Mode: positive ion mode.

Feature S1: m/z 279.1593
large, 50-100%: [149.0236 [C8H5O3+ (C8H18O lost)]]
small, 0-15%: [57.0703 [C4H9+]]
Interpretation: Tentatively MEHP, CCCCC(CC)COC(=O)c1ccccc1C(=O)O (C16H22O4, [M+H]+). Class: Benzene and substituted derivatives.
Chance of each structure for C16H22O4 [M+H]+: MEHP, CCCCC(CC)COC(=O)c1ccccc1C(=O)O (0.66) | Octyl hydrogen phthalate, CCCCCCCCOC(=O)c1ccccc1C(=O)O (0.04) | other (0.30)

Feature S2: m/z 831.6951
large, 50-100%: [184.0736 [C5H15NO4P+]]
small, 0-15%: [776.9318; 656.4360; 539.4059; 457.6851; 342.6659; 330.7222; 317.9876; 185.1389]
Interpretation: Likely formula C47H95N2O7P ([M+H]+, ion C47H96N2O7P+).

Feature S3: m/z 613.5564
large, 50-100%: [279.2679 [C19H35O+]]
medium, 15-50%: [135.1173 [C10H15+]; 121.1010 [C9H13+]; 109.1015 [C8H13+]; 97.0652 [C6H9O+]; 95.0856 [C7H11+]; 93.0701 [C7H9+]; 83.0856 [C6H11+]; 81.0701 [C6H9+]; 79.0544 [C6H7+]; 69.0702 [C5H9+]; 69.0339 [C4H5O+]; 67.0546 [C5H7+]]
small, 0-15%: [317.2443; 315.6790; 219.7681; 204.7690; 128.8510; 123.1173 [C9H15+]; 57.0702 [C4H9+]; 54.9882]
Interpretation: Ion formula probably C41H73O3+.

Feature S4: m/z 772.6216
large, 50-100%: [631.5668 [C41H75O4+ (C3H12NO3P lost)]]
medium, 15-50%: [184.0735 [C5H15NO4P+]]
small, 0-15%: [632.5699; 293.2839 [C20H37O+]; 265.2529 [C18H33O+]; 135.1168; 121.1013; 111.1173; 109.1014; 97.1014; 95.0857 [C7H11+]; 83.0856 [C6H11+]; 81.0700; 69.0702]
Interpretation: Probably PC O-36:2, C44H86NO7P, as [M+H]+. A better scan would help confirm this.

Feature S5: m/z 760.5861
large, 50-100%: [184.0736 [C5H15NO4P+]]
small, 0-15%: [86.0965]
Interpretation: Likely formula C42H82NO8P ([M+H]+, ion C42H83NO8P+). Class: Glycerophospholipids.

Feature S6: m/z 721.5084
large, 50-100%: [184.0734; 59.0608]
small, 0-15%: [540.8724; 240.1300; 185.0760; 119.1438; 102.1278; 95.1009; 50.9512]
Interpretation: Fragments with one fitting formula: 102.1278 C6H16N+, 59.0608 C2H7N2+. Formula: undetermined. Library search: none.

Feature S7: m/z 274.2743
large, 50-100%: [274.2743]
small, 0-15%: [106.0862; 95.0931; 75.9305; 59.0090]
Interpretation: The ion is C16H36NO2+.

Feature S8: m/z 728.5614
large, 50-100%: [337.2729 [C21H37O3+]]
medium, 15-50%: [106.0492; 102.9964; 84.0140; 72.0312]
Interpretation: Ion formula probably C41H79NO7P+. Class: Glycerophospholipids.

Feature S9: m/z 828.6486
large, 50-100%: [184.0734 [C5H15NO4P+]]
small, 0-15%: [774.2103; 418.9460; 390.2384; 291.3276; 262.3180; 223.1454; 196.2289; 100.8909]
Interpretation: Ion formula probably C47H91NO8P+. Class: Glycerophospholipids.

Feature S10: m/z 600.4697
large, 50-100%: [133.0863 [C6H13O3+]; 89.0601 [C4H9O2+]]
medium, 15-50%: [415.2527 [C18H39O10+ (C12H27N lost)]; 404.8468; 386.8354; 177.1123 [C8H17O4+]]
small, 0-15%: [515.0123; 495.4447; 371.7843; 128.9147; 87.0438 [C4H7O2+]]
Interpretation: [M+NH4]+ of C30H62O10; probably Polidocanol, CCCCCCCCCCCCOCCOCCOCCOCCOCCOCCOCCOCCOCCO or a near isomer. Class: Organooxygen compounds.
Chance of each structure for C30H62O10 [M+NH4]+: Polidocanol, CCCCCCCCCCCCOCCOCCOCCOCCOCCOCCOCCOCCOCCO (0.86) | other (0.14)

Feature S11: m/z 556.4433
large, 50-100%: [371.2285 [C16H35O9+ (C12H27N lost)]; 133.0862 [C6H13O3+]; 89.0601 [C4H9O2+]]
medium, 15-50%: [177.1120 [C8H17O4+]]
small, 0-15%: [222.1987; 221.1380 [C10H21O5+]; 87.9440; 76.8846; 72.8856]
Interpretation: [M+NH4]+ of C28H58O9; probably Octaethylene glycol monododecyl ether, CCCCCCCCCCCCOCCOCCOCCOCCOCCOCCOCCOCCO or a near isomer. Class: Organooxygen compounds.
Chance of each structure for C28H58O9 [M+NH4]+: Octaethylene glycol monododecyl ether, CCCCCCCCCCCCOCCOCCOCCOCCOCCOCCOCCOCCO (0.74) | other (0.26)

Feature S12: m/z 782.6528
large, 50-100%: [262.2532 [C18H32N+]]
medium, 15-50%: [602.5834]
small, 0-15%: [641.5826; 584.5739; 572.5735; 393.3286; 392.3253; 280.2633 [C18H34NO+]; 264.2708; 250.2536 [C17H32N+]; 67.0548]
Interpretation: A weak lead: HexCer 40:2;O2, C46H87NO8, [M+H]+.

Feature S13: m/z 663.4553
large, 50-100%: [551.3299 [C34H48O4P+ (C8H16 lost)]; 495.2664 [C30H40O4P+ (C12H24 lost)]]
medium, 15-50%: [607.3918 [C38H56O4P+ (C4H8 lost)]]
small, 0-15%: [663.4545 [C42H64O4P+ precursor]; 596.1440; 544.0956; 463.9698; 439.2040 [C26H32O4P+]; 433.9293; 374.8423]
Interpretation: [M+H]+ of C42H63O4P, probably Tris(2,4-di-tert-butylphenyl)phosphate, CC(C)(C)c1ccc(OP(=O)(Oc2ccc(C(C)(C)C)cc2C(C)(C)C)Oc2ccc(C(C)(C)C)cc2C(C)(C)C)c(C(C)(C)C)c1. Class: Organic phosphoric acids and derivatives.
Chance of each structure for C42H63O4P [M+H]+: Tris(2,4-di-tert-butylphenyl)phosphate, CC(C)(C)c1ccc(OP(=O)(Oc2ccc(C(C)(C)C)cc2C(C)(C)C)Oc2ccc(C(C)(C)C)cc2C(C)(C)C)c(C(C)(C)C)c1 (0.80) | tris(3,5-ditert-butylphenyl) phosphate, CC(C)(C)c1cc(OP(=O)(Oc2cc(C(C)(C)C)cc(C(C)(C)C)c2)Oc2cc(C(C)(C)C)cc(C(C)(C)C)c2)cc(C(C)(C)C)c1 (0.04) | other (0.16)

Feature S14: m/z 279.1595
large, 50-100%: [149.0236 [C8H5O3+ (C8H18O lost)]]
small, 0-15%: [180.9047; 167.0345; 57.0703]
Interpretation: Likely formula C16H22O4 ([M+H]+, ion C16H23O4+). Class: Benzene and substituted derivatives.
Chance of each structure for C16H22O4 [M+H]+: Diisobutyl phthalate, CC(C)COC(=O)c1ccccc1C(=O)OCC(C)C (0.30) | Octyl hydrogen phthalate, CCCCCCCCOC(=O)c1ccccc1C(=O)O (0.09) | Dibutyl phthalate, CCCCOC(=O)c1ccccc1C(=O)OCCCC (0.09) | other (0.52)

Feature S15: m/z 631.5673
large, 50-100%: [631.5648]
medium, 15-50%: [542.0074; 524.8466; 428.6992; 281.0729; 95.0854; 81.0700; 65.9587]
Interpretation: Ion formula probably C41H75O4+.

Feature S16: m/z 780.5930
large, 50-100%: [389.3051 [C25H41O3+]]
medium, 15-50%: [392.2936; 391.3206 [C25H43O3+]]
small, 0-15%: [475.5002; 390.2757 [C20H41NO4P+]; 369.1355; 351.6583; 294.3186; 222.2301; 195.0143; 149.8819; 145.1228; 135.1173 [C10H15+]; 131.0978; 121.1015 [C9H13+]; 116.1433; 95.9902; 95.0857 [C7H11+]; 93.0702 [C7H9+]; 81.0700 [C6H9+]; 67.0546 [C5H7+]]
Interpretation: Likely formula C45H82NO7P ([M+H]+, ion C45H83NO7P+). Class: Glycerophospholipids. A better scan would help confirm this.

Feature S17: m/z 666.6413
large, 50-100%: [311.2943 [C20H39O2+]]
medium, 15-50%: [666.6423 [C42H84NO4+ precursor]]
small, 0-15%: [652.9989; 356.0495; 238.8758; 140.9211; 135.8812; 102.1277 [C6H16N+]; 90.0046; 89.0823; 63.9297]
Interpretation: Ion formula probably C42H84NO4+.
Chance of each structure for C42H84NO4 [M]+: dimethylbis[2-(octadecanoyloxy)ethyl]azanium, CCCCCCCCCCCCCCCCCC(=O)OCC[N+](C)(C)CCOC(=O)CCCCCCCCCCCCCCCCC (0.22) | other (0.78)

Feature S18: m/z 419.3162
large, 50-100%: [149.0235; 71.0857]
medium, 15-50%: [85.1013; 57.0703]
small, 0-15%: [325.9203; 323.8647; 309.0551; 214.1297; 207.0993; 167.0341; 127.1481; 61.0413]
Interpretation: Formula candidates: C26H43O4+ (score 0.88, explains 76%). Under C26H43O4+: fragment formulas: 149.0235 C8H5O3+, 127.1481 C9H19+, 85.1013 C6H13+, 71.0857 C5H11+, 57.0703 C4H9+. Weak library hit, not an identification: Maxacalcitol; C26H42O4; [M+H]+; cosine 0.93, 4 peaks. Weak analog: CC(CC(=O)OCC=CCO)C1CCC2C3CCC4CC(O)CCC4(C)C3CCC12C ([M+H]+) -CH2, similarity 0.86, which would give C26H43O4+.

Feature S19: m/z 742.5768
large, 50-100%: [365.3064 [C23H41O3+]; 351.2898 [C22H39O3+]]
medium, 15-50%: [528.7772; 379.3186]
small, 0-15%: [409.4795; 382.3079 [C19H45NO4P+]; 271.0861; 62.9530]
Interpretation: Ion formula probably C42H81NO7P+. Class: Glycerophospholipids.

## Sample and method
Source: Homo sapiens
MS platform: Thermo Q Exactive Orbitrap
Study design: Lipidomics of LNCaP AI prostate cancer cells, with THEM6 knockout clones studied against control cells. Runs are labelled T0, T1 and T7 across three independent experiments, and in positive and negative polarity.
Sample: material: LNCaP AI cells; method: positive polarity, reversed-phase C18; strain: LNCaP AI; extract: butanol-methanol (1:1); chromatography: Reversed phase; Acquity CSH C18 (100 x 2.1mm, 1.7um)
Study: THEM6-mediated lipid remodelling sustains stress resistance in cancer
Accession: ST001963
